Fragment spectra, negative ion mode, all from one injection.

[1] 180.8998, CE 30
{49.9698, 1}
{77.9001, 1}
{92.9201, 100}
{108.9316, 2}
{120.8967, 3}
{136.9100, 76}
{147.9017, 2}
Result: Likely inorganic or metal-containing ion. A better scan would help confirm this. Retention 20 s.

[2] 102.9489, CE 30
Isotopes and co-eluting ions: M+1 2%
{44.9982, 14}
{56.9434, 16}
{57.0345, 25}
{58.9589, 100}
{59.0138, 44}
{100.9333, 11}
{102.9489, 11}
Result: Precursor loses CO2 to 58.9589, CH2O2 to 56.9434. Retention 20 s.

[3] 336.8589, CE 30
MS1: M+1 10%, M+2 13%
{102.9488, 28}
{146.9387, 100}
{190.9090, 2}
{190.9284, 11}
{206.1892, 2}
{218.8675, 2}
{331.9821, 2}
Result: Likely inorganic or metal-containing ion. Retention 20 s.

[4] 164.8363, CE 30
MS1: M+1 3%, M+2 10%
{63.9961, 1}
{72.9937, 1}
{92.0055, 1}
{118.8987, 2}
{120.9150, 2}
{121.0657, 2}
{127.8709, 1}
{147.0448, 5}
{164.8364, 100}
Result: No annotation. Retention 20 s.

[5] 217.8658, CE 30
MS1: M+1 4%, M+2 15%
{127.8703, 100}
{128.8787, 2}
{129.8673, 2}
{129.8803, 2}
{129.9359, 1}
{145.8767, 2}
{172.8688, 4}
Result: Likely inorganic or metal-containing ion. Retention 20 s.

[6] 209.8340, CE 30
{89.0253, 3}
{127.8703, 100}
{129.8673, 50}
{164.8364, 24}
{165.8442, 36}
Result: Likely inorganic or metal-containing ion. Retention 20 s.

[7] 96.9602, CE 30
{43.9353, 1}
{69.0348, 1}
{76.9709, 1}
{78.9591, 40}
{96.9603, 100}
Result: Likely inorganic or metal-containing ion. The spectrum may be mixed. Retention 20 s.

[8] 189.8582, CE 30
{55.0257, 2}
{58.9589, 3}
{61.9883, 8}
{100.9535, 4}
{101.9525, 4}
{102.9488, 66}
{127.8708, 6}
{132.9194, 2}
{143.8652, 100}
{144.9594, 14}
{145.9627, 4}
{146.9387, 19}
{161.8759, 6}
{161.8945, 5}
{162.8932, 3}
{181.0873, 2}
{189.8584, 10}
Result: Likely inorganic or metal-containing ion. Retention 21 s.

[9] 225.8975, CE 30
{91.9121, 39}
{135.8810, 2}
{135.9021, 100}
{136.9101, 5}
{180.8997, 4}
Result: Likely inorganic or metal-containing ion. Retention 21 s.

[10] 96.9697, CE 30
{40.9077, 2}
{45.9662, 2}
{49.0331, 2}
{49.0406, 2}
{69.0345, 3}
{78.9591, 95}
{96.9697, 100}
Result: Likely inorganic or metal-containing ion. The spectrum may be mixed. Retention 21 s.

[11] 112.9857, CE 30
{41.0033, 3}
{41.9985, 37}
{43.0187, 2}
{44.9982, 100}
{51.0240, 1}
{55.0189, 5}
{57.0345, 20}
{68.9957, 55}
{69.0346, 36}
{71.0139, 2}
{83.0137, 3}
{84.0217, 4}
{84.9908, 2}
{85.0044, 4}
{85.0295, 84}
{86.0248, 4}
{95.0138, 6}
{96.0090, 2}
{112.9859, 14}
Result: Composition C2F3O2-; not identified further. Much of the strong signal is not assigned to this ion. The spectrum may be mixed. Retention 21 s.

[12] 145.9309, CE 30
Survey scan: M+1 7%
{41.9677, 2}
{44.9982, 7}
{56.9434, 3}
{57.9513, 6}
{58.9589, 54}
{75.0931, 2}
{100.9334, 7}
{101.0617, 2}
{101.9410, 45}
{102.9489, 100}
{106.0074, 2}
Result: Likely inorganic or metal-containing ion. Retention 21 s.

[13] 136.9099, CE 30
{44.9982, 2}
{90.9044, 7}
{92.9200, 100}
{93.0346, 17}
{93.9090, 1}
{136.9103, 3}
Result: Precursor loses CO2 to 92.9200. Retention 21 s.

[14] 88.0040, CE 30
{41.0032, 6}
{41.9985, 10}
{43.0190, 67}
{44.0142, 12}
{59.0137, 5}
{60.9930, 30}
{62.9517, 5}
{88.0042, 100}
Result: Precursor loses HCN to 60.9930, CO2 to 44.0142, CH2O2 to 41.9985. Low-mass fragments fit 41.0032 C2HO-. Retention 21 s.

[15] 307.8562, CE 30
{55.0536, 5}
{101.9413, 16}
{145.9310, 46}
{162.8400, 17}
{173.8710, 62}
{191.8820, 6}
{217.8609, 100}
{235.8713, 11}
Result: Likely inorganic or metal-containing ion. Retention 21 s.

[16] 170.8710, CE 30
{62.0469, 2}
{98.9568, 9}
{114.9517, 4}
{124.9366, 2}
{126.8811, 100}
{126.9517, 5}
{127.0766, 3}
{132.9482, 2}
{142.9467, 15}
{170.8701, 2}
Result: Likely inorganic or metal-containing ion. Retention 21 s.

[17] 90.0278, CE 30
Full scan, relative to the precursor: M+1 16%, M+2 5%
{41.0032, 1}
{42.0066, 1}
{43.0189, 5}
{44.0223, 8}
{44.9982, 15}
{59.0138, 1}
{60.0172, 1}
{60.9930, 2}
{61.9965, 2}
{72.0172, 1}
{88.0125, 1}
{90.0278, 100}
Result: Composition C3H5O3-; not identified further. What was isolated is the M+1 isotope of that ion. Retention 21 s.

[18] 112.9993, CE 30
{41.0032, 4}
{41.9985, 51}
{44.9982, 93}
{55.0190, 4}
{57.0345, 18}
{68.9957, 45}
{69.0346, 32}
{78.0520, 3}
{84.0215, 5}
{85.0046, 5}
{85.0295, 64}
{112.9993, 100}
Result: Ion C3HN2O3-, likely [M-H]- of C3H2N2O3; structure open. The spectrum may be mixed. Retention 21 s.

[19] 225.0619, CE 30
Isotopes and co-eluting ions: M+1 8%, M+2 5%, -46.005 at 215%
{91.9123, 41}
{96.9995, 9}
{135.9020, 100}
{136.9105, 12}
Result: Tentative composition C7H13O8-. Much of the strong signal is not assigned to this ion. Retention 22 s.

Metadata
Source: Lacticaseibacillus casei
Instrument: Thermo Orbitrap Exploris 120
Sample: genotype: evolved strain; time: 2 hours; material: bacterial cells; treatment: hydrogen peroxide oxidative stress; dose: 1.5 mM; medium: MRS; method: negative ion mode, reversed phase
Title: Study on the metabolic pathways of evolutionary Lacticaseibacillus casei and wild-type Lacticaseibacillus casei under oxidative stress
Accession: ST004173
